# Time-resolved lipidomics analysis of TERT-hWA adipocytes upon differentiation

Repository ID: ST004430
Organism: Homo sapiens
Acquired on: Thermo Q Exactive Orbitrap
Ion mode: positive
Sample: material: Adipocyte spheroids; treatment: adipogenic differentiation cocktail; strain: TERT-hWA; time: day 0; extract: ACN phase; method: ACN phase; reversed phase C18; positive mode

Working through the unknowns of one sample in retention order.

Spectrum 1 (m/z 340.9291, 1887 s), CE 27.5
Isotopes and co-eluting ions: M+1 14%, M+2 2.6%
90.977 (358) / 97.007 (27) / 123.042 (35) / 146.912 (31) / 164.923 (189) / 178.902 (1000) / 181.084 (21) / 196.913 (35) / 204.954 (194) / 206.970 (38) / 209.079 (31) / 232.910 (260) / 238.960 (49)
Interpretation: Likely inorganic or metal-containing ion.

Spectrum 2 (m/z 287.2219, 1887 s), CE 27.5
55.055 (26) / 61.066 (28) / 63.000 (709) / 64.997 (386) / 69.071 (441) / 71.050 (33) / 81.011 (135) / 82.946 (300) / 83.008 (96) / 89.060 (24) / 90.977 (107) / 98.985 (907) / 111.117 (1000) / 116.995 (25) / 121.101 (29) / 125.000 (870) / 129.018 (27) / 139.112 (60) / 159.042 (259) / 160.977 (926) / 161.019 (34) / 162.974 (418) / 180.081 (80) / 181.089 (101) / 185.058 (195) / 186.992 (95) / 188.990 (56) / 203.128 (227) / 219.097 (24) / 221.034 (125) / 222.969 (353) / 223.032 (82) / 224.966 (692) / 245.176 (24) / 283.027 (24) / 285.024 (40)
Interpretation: Ion C16H31O4+, likely [M+H]+ of C16H30O4; structure open. Much of the strong signal is not assigned to this ion. The spectrum may be mixed.

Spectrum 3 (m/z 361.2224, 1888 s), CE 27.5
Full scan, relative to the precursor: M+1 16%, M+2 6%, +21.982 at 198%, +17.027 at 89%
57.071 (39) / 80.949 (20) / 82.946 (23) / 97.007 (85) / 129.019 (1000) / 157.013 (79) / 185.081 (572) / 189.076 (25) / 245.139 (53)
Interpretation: Likely Tributyl citrate, CCCCOC(=O)CC(O)(CC(=O)OCCCC)C(=O)OCCCC (C18H32O7, [M+H]+). Class: Carboxylic acids and derivatives.
Candidates for C18H32O7 [M+H]+, with the chance of each: Tributyl citrate, CCCCOC(=O)CC(O)(CC(=O)OCCCC)C(=O)OCCCC (82%); tris(2-methylpropyl) 2-hydroxypropane-1,2,3-tricarboxylate, CC(C)COC(=O)CC(O)(CC(=O)OCC(C)C)C(=O)OCC(C)C (5%); not listed (13%)
Peak formulas, by exact mass: 129.019 C5H5O4+; 157.013 C6H5O5+; 185.081 C9H13O4+; 245.139 C12H21O5+

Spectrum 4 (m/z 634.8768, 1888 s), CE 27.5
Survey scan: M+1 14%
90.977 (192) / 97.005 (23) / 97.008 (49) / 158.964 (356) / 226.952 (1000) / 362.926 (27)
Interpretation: Likely inorganic or metal-containing ion.

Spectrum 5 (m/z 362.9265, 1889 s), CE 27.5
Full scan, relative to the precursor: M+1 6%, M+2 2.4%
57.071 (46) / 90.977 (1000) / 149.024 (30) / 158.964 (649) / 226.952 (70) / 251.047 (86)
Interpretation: Likely salt cluster ion: C5H5O10Na6+.

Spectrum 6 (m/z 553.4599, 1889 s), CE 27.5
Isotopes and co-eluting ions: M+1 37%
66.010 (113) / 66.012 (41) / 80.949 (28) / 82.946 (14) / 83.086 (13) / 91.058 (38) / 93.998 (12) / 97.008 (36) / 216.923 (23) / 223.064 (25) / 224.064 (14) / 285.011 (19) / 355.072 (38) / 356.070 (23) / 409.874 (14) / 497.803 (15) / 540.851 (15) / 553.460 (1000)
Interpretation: The ion is C35H62NaO3+. This ion alone may not settle the call.

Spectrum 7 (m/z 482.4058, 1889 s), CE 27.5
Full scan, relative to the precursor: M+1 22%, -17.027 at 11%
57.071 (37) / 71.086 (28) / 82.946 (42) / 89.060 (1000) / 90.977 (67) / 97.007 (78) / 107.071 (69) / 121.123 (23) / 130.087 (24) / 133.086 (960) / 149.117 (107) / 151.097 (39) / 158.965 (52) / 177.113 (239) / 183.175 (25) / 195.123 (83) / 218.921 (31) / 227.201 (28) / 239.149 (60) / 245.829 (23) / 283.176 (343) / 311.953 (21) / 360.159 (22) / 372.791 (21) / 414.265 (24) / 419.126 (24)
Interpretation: Ion C25H56NO7+, likely [M+NH4]+ of C25H52O7; structure open. Class: Organooxygen compounds.
Candidates for C25H52O7 [M+NH4]+, with the chance of each: CCCCCCCCCCCCCOCCOCCOCCOCCOCCOCCO (27%); CCCCCCCCCCCC(C)OCCOCCOCCOCCOCCOCCO (in silico) (8%); not listed (65%)
Peak formulas, by exact mass: 107.071 C4H11O3+; 149.117 C7H17O3+; 195.123 C8H19O5+; 239.149 C10H23O6+; 283.176 C12H27O7+

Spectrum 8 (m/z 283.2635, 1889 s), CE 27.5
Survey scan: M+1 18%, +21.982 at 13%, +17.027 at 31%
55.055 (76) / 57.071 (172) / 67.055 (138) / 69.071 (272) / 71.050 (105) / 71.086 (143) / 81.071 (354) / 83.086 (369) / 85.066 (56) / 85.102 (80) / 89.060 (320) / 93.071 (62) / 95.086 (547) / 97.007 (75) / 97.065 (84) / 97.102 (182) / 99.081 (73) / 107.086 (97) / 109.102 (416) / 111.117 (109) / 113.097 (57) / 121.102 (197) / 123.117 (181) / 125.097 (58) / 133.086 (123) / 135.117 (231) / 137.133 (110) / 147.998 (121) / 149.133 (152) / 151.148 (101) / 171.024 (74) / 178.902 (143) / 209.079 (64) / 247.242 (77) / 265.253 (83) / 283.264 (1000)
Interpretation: Ion C18H35O2+, likely [M+H]+ of C18H34O2; structure open.
Peak formulas, by exact mass: 55.055 C4H7+; 57.071 C4H9+; 67.055 C5H7+; 69.071 C5H9+; 71.050 C4H7O+; 71.086 C5H11+; 81.071 C6H9+; 83.086 C6H11+; 85.066 C5H9O+; 85.102 C6H13+; 93.071 C7H9+; 95.086 C7H11+; 97.065 C6H9O+; 97.102 C7H13+; 99.081 C6H11O+; 107.086 C8H11+; 109.102 C8H13+; 111.117 C8H15+; 113.097 C7H13O+; 121.102 C9H13+; 123.117 C9H15+; 125.097 C8H13O+; 135.117 C10H15+; 137.133 C10H17+; 149.133 C11H17+; 151.148 C11H19+; 247.242 C18H31+ (2 H2O lost); 265.253 C18H33O+ (H2O lost); 283.264 C18H35O2+ (precursor)

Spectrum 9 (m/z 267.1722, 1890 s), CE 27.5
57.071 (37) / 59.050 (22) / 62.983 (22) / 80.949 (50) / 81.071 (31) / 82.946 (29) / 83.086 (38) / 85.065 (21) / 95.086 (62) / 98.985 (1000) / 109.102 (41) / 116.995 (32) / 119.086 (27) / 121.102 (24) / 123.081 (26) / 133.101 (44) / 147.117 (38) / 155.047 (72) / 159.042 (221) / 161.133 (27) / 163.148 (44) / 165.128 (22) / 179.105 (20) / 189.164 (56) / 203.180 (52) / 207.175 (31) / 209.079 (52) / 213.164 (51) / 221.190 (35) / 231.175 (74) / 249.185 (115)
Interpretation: Ion C12H28O4P+, likely [M+H]+ of C12H27O4P; structure open. This scan alone may not settle the call. The spectrum may be mixed.
Candidates for C12H27O4P [M+H]+, with the chance of each: Tributyl phosphate, CCCCOP(=O)(OCCCC)OCCCC (32%); Triisobutyl phosphate, CC(C)COP(=O)(OCC(C)C)OCC(C)C (10%); not listed (58%)
Peak formulas, by exact mass: 95.086 C7H11+; 98.985 H4O4P+; 109.102 C8H13+; 133.101 C10H13+; 155.047 C4H12O4P+; 163.148 C12H19+

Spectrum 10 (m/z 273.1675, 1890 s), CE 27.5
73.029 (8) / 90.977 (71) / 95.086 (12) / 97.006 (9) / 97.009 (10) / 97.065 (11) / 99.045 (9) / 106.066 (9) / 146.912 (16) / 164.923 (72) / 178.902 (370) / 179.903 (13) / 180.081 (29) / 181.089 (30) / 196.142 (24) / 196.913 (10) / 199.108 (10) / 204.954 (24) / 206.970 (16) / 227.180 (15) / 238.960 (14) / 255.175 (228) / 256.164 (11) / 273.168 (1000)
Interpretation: The ion is C12H26NaO5+. This ion alone may not settle the call. The spectrum may be mixed.

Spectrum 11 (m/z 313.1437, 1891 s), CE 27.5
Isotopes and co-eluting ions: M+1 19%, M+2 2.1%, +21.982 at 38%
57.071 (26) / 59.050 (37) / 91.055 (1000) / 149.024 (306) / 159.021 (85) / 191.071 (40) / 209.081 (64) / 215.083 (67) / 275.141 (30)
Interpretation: Likely Benzyl butyl phthalate, CCCCOC(=O)c1ccccc1C(=O)OCc1ccccc1 or a close isomer (C19H20O4, [M+H]+). Class: Benzene and substituted derivatives.
Candidates for C19H20O4 [M+H]+, with the chance of each: Benzyl butyl phthalate, CCCCOC(=O)c1ccccc1C(=O)OCc1ccccc1 (83%); not listed (17%)
Peak formulas, by exact mass: 91.055 C7H7+; 149.024 C8H5O3+; 191.071 C11H11O3+; 209.081 C11H13O4+

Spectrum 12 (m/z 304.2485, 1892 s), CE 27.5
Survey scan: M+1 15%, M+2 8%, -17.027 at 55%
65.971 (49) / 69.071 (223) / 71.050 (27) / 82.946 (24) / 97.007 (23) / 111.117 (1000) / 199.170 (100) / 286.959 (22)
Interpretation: Likely 2,2,4-Trimethyl-1,3-pentadienol diisobutyrate, CC(C)C(=O)OCC(C)(C)C(OC(=O)C(C)C)C(C)C (C16H30O4, [M+NH4]+). Class: Carboxylic acids and derivatives.
Candidates for C16H30O4 [M+NH4]+, with the chance of each: 2,2,4-Trimethyl-1,3-pentadienol diisobutyrate, CC(C)C(=O)OCC(C)(C)C(OC(=O)C(C)C)C(C)C (88%); (3-butanoyloxy-2,2,4-trimethylpentyl) butanoate, CCCC(=O)OCC(C)(C)C(OC(=O)CCC)C(C)C (4%); not listed (8%)
Peak formulas, by exact mass: 69.071 C5H9+; 111.117 C8H15+; 199.170 C12H23O2+

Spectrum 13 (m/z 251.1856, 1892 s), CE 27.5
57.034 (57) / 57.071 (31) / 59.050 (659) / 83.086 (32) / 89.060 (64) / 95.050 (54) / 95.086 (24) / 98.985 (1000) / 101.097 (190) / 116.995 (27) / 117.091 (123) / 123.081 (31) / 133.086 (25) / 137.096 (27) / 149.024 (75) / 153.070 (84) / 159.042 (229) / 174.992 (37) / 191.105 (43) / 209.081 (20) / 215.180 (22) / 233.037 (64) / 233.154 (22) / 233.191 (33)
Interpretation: Ion C12H27O5+, likely [M+H]+ of C12H26O5; structure open. The spectrum may be mixed.

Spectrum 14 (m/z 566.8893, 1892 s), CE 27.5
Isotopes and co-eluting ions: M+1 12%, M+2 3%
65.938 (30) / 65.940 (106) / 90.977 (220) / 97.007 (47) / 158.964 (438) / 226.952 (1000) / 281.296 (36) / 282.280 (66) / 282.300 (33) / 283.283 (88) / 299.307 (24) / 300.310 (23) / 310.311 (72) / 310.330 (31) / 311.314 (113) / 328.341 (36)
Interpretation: Likely salt cluster ion: C8O8F12Na5+.

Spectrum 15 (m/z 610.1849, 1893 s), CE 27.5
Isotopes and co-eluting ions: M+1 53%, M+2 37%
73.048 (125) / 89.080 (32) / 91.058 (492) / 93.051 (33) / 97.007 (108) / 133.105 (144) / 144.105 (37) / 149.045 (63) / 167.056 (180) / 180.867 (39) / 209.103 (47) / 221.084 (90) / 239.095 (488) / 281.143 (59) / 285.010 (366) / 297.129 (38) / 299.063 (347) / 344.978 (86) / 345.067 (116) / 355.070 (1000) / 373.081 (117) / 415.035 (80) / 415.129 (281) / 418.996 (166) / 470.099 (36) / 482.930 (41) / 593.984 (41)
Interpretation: Likely siloxane background ion.

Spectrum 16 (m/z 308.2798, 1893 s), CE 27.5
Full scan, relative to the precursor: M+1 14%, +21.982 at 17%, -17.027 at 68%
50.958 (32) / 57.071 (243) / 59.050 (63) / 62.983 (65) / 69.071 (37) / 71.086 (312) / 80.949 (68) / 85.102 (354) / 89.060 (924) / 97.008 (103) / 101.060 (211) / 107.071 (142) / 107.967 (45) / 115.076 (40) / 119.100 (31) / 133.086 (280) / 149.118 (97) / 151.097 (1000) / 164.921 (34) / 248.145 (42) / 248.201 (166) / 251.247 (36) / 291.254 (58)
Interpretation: [M+NH4]+ of C16H34O4; a weak lead is 2-[2-(2-decoxyethoxy)ethoxy]ethanol, CCCCCCCCCCOCCOCCOCCO or something close to it. Class: Organooxygen compounds.
Candidates for C16H34O4 [M+NH4]+, with the chance of each: 2-[2-(2-decoxyethoxy)ethoxy]ethanol, CCCCCCCCCCOCCOCCOCCO (39%); 2-[2-(2-decan-2-yloxyethoxy)ethoxy]ethanol, CCCCCCCCC(C)OCCOCCOCCO (18%); not listed (43%)
Peak formulas, by exact mass: 57.071 C4H9+; 59.050 C3H7O+; 71.086 C5H11+; 85.102 C6H13+; 101.060 C5H9O2+; 107.071 C4H11O3+; 115.076 C6H11O2+; 149.118 C7H17O3+; 151.097 C6H15O4+; 291.254 C16H35O4+ (NH3 lost)
